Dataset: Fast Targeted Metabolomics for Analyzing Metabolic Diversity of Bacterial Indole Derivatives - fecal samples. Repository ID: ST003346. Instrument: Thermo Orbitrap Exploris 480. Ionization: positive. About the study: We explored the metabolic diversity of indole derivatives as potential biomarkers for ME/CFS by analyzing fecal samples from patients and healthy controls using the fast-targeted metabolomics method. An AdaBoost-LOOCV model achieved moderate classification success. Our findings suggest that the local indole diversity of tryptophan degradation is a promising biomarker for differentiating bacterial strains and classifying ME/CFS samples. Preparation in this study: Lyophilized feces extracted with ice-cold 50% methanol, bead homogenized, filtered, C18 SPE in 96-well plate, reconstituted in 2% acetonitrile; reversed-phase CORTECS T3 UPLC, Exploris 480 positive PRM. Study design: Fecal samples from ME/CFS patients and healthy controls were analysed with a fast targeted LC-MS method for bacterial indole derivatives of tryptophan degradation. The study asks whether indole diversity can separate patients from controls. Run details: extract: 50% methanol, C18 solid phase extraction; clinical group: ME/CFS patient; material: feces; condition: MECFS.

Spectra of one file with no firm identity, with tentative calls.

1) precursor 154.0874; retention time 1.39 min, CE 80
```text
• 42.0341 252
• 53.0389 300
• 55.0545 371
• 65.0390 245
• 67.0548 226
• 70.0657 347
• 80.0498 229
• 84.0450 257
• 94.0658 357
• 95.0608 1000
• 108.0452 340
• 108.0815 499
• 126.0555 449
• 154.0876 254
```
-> Composition C8H12NO2+; not identified further.
Peak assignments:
- 154.0876 precursor
- 126.0555 C6H8NO2+
- 108.0815 C7H10N+
- 108.0452 C6H6NO+
- 94.0658 C6H8N+
- 84.0450 C4H6NO+
- 80.0498 C5H6N+
- 70.0657 C4H8N+
- 67.0548 C5H7+
- 65.0390 C5H5+
- 55.0545 C4H7+
- 53.0389 C4H5+
- 42.0341 C2H4N+

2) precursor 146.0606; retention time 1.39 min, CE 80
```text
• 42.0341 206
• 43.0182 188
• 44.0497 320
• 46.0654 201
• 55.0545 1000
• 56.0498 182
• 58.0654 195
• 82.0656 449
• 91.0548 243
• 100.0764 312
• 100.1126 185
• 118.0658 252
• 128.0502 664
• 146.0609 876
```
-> Composition C9H8NO+; not identified further.

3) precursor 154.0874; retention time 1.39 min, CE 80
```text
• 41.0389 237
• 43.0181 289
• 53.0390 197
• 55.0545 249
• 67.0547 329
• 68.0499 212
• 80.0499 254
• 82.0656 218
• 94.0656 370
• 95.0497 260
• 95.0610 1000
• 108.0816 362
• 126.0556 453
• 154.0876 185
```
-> Composition C8H12NO2+; not identified further.
Peak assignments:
- 154.0876 precursor
- 126.0556 C6H8NO2+
- 108.0816 C7H10N+
- 95.0497 C6H7O+
- 94.0656 C6H8N+
- 82.0656 C5H8N+
- 80.0499 C5H6N+
- 68.0499 C4H6N+
- 67.0547 C5H7+
- 55.0545 C4H7+
- 53.0390 C4H5+
- 43.0181 C2H3O+
- 41.0389 C3H5+

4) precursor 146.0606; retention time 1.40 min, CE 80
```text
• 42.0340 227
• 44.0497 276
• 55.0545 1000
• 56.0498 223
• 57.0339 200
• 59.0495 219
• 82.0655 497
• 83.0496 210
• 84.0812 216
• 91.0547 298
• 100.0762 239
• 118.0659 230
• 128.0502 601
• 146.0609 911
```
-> Composition C9H8NO+; not identified further.

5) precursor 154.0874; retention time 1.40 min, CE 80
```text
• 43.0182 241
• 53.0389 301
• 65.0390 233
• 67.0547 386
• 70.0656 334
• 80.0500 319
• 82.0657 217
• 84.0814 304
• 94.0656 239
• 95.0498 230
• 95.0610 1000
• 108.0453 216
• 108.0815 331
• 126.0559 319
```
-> Composition C8H12NO2+; not identified further.
Peak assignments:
- 126.0559 C6H8NO2+
- 108.0815 C7H10N+
- 108.0453 C6H6NO+
- 95.0498 C6H7O+
- 94.0656 C6H8N+
- 84.0814 C5H10N+
- 82.0657 C5H8N+
- 80.0500 C5H6N+
- 70.0656 C4H8N+
- 67.0547 C5H7+
- 65.0390 C5H5+
- 53.0389 C4H5+
- 43.0182 C2H3O+

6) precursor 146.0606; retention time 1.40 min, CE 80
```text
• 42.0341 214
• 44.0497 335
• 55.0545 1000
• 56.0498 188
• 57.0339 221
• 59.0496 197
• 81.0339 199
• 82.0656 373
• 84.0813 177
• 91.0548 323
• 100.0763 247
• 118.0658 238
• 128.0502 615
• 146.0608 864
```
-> Composition C9H8NO+; not identified further.

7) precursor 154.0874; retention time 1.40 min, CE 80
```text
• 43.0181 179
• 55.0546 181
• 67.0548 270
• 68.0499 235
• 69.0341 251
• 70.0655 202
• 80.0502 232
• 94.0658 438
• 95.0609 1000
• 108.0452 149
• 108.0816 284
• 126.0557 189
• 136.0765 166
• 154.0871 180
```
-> Composition C8H12NO2+; not identified further.
Peak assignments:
- 154.0871 precursor
- 136.0765 C8H10NO+
- 126.0557 C6H8NO2+
- 108.0816 C7H10N+
- 108.0452 C6H6NO+
- 94.0658 C6H8N+
- 80.0502 C5H6N+
- 70.0655 C4H8N+
- 69.0341 C4H5O+
- 68.0499 C4H6N+
- 67.0548 C5H7+
- 55.0546 C4H7+
- 43.0181 C2H3O+

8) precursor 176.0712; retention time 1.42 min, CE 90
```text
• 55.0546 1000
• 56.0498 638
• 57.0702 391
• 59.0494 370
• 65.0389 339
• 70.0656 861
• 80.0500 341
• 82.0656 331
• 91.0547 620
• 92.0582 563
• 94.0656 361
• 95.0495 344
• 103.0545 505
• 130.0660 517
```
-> [M+H]+ of C10H9NO2; best candidate, uncertain: Indole-3-acetic acid, O=C(O)Cc1c[nH]c2ccccc12. Likely class: Indoles and derivatives.
Chance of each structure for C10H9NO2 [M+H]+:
- Indole-3-acetic acid, O=C(O)Cc1c[nH]c2ccccc12, p=57%
- not listed, p=43%
Peak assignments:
- 130.0660 C9H8N+
- 103.0545 C8H7+
- 95.0495 C6H7O+
- 94.0656 C6H8N+
- 91.0547 C7H7+
- 80.0500 C5H6N+
- 65.0389 C5H5+
- 56.0498 C3H6N+
- 55.0546 C4H7+

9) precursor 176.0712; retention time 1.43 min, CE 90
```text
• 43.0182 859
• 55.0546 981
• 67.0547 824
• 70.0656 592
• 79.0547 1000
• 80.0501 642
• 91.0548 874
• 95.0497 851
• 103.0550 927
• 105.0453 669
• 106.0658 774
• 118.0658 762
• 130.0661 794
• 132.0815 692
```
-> Ion C10H10NO2+, likely [M+H]+ of C10H9NO2; structure open.
Peak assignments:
- 132.0815 C9H10N+
- 130.0661 C9H8N+
- 118.0658 C8H8N+
- 106.0658 C7H8N+
- 103.0550 C8H7+
- 95.0497 C6H7O+
- 91.0548 C7H7+
- 80.0501 C5H6N+
- 79.0547 C6H7+
- 67.0547 C5H7+
- 55.0546 C4H7+
- 43.0182 C2H3O+

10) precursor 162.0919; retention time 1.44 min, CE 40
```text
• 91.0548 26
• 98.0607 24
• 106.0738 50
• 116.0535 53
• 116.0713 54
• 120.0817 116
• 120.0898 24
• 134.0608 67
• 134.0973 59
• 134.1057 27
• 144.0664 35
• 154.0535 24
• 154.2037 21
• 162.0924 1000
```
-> Composition C10H12NO+; not identified further.

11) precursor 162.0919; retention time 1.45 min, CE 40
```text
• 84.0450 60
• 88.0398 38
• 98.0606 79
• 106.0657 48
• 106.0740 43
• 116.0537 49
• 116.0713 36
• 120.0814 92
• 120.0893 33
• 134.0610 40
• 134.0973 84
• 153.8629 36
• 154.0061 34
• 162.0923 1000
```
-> Ion C10H12NO+, likely [M+H]+ of C10H11NO; structure open.

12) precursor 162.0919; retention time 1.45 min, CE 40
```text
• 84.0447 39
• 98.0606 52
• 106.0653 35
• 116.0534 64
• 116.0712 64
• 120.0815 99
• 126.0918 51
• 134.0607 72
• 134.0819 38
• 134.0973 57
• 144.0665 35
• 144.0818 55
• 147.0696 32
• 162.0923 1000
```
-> Ion C10H12NO+, likely [M+H]+ of C10H11NO; structure open.
Chance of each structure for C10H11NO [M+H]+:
- 1,2,3,4-tetrahydroquinoline-5-carbaldehyde, O=Cc1cccc2c1CCCN2, p=15%
- Streptazone C, CC=C1C=CC2=C1C(=O)CCN2, p=8%
- 5-methyl-7,8-dihydro-5H-quinolin-6-one, CC1C(=O)CCc2ncccc21, p=8%
- not listed, p=69%
Peak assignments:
- 162.0923 precursor
- 147.0696 C9H9NO+•
- 144.0818 C10H10N+
- 134.0973 C9H12N+
- 134.0607 C8H8NO+
- 120.0815 C8H10N+
- 106.0653 C7H8N+
- 98.0606 C5H8NO+
- 84.0447 C4H6NO+

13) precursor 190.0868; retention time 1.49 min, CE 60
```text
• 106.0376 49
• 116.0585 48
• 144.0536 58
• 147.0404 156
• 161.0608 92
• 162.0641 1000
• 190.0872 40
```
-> Tentative composition C11H12NO2+. This scan alone may not settle the call. Much of the strong signal is not assigned to this ion.

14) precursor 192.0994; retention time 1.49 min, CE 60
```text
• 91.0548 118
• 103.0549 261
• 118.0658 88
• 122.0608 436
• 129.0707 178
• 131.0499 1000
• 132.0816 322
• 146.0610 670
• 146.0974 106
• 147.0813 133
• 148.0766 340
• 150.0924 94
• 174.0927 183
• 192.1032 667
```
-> Small ions: 122.0608 C7H8NO+, 118.0658 C8H8N+.

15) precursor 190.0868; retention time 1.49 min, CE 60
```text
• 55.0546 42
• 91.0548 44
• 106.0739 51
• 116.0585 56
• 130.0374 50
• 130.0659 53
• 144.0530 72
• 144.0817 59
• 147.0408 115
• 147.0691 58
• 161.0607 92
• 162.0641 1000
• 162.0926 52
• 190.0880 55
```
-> Composition C11H12NO2+; not identified further. This scan alone may not settle the call. Much of the strong signal is not assigned to this ion.

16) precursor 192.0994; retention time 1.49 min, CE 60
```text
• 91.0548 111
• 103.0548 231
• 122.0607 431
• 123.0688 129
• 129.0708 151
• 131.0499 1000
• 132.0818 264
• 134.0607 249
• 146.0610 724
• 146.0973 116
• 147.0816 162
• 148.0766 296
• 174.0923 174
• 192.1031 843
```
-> Small ions: 122.0607 C7H8NO+.

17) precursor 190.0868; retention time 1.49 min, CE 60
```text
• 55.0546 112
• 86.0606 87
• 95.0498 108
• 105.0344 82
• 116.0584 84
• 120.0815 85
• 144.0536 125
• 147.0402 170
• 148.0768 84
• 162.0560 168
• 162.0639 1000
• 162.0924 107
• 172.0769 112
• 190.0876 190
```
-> Ion C11H12NO2+, likely [M+H]+ of C11H11NO2; structure open. Much of the strong signal is not assigned to this ion.

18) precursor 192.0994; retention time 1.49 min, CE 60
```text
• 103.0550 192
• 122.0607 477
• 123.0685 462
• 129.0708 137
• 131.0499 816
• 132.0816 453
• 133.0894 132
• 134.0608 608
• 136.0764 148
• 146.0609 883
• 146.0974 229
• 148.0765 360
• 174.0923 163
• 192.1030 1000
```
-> Small ions: 136.0764 C8H10NO+, 122.0607 C7H8NO+. Possible markers: 136.0764 (tyrosine immonium).

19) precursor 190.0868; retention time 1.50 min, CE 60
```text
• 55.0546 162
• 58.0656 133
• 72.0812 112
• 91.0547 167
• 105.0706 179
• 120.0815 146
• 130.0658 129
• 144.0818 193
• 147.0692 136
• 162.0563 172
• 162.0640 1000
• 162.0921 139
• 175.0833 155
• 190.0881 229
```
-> Composition C11H12NO2+; not identified further.
Peak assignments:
- 190.0881 precursor
- 162.0921 C10H12NO+
- 162.0563 C9H8NO2+
- 147.0692 C9H9NO+•
- 144.0818 C10H10N+
- 130.0658 C9H8N+
- 120.0815 C8H10N+
- 105.0706 C8H9+
- 91.0547 C7H7+
- 58.0656 C3H8N+
- 55.0546 C4H7+

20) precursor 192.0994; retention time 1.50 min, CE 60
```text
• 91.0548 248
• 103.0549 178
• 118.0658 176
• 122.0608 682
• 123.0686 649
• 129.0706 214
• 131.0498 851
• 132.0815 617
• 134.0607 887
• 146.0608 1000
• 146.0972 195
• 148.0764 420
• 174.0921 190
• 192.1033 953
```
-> Small ions: 122.0608 C7H8NO+, 118.0658 C8H8N+.

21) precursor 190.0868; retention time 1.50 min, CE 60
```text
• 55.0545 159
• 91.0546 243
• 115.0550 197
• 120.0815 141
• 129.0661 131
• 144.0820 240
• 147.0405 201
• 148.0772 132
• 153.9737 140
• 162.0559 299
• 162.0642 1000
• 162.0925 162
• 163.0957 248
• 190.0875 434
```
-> Tentative composition C11H12NO2+.

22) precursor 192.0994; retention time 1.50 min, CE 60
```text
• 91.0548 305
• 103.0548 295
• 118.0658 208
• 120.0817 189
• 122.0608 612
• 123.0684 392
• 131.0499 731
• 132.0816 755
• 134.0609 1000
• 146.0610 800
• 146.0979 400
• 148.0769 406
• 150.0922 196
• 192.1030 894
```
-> Small ions: 122.0608 C7H8NO+, 118.0658 C8H8N+.

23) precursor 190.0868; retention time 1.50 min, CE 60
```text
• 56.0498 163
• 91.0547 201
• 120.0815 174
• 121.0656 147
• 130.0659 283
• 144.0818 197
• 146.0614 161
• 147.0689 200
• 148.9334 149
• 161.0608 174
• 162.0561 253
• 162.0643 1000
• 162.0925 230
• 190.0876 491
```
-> Composition C11H12NO2+; not identified further.
Chance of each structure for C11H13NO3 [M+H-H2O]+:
- N-acetylphenylalanine, CC(=O)NC(Cc1ccccc1)C(=O)O, p=13%
- not listed, p=87%
Peak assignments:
- 190.0876 precursor
- 162.0925 C10H12NO+
- 162.0561 C9H8NO2+
- 161.0608 C10H9O2+
- 147.0689 C9H9NO+•
- 146.0614 C9H8NO+
- 144.0818 C10H10N+
- 130.0659 C9H8N+
- 121.0656 C8H9O+
- 120.0815 C8H10N+
- 91.0547 C7H7+
- 56.0498 C3H6N+

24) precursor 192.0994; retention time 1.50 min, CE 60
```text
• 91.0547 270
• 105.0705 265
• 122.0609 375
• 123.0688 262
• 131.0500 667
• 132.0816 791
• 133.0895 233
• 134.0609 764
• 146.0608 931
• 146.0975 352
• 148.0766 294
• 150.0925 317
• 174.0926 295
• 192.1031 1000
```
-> No confident match or formula.

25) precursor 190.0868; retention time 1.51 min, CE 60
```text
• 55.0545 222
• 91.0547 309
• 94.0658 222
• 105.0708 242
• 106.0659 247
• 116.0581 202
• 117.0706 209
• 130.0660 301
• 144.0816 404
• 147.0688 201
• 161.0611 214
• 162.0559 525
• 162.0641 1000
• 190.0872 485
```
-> Tentative composition C11H12NO2+.
Chance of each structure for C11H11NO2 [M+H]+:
- Louisianin A, C=CCc1c[nH]c(=O)c2c1C(=O)CC2, p=27%
- not listed, p=73%
Peak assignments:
- 190.0872 precursor
- 162.0559 C9H8NO2+
- 161.0611 C10H9O2+
- 147.0688 C9H9NO+•
- 144.0816 C10H10N+
- 130.0660 C9H8N+
- 117.0706 C9H9+
- 106.0659 C7H8N+
- 105.0708 C8H9+
- 94.0658 C6H8N+
- 91.0547 C7H7+
- 55.0545 C4H7+

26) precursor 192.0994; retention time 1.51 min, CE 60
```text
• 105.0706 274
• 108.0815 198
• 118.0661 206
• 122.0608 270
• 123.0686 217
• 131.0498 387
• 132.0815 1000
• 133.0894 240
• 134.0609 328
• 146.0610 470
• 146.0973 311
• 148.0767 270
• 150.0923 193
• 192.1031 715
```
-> Small ions: 122.0608 C7H8NO+, 108.0815 C7H10N+.

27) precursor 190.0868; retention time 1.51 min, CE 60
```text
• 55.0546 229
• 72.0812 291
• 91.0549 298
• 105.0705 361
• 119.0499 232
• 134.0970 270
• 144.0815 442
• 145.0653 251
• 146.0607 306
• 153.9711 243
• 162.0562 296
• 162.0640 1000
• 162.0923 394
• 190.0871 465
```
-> Ion C11H12NO2+, likely [M+H]+ of C11H11NO2; structure open.
Peak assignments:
- 190.0871 precursor
- 162.0923 C10H12NO+
- 162.0562 C9H8NO2+
- 146.0607 C9H8NO+
- 145.0653 C10H9O+
- 144.0815 C10H10N+
- 134.0970 C9H12N+
- 119.0499 C8H7O+
- 105.0705 C8H9+
- 91.0549 C7H7+
- 55.0546 C4H7+

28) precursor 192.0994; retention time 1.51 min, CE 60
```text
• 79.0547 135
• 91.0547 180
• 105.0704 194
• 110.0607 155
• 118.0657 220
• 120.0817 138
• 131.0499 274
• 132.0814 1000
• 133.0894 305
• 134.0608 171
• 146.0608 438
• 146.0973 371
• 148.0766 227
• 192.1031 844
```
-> Small ions: 118.0657 C8H8N+, 110.0607 C6H8NO+, 79.0547 C6H7+.

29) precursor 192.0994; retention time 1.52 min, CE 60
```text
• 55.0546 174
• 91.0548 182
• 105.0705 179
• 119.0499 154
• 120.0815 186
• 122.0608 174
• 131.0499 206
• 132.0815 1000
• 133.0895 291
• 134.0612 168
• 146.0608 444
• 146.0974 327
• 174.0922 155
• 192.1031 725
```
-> Small ions: 122.0608 C7H8NO+, 120.0815 C8H10N+, 55.0546 C4H7+. Possible markers: 120.0815 (phenylalanine immonium).
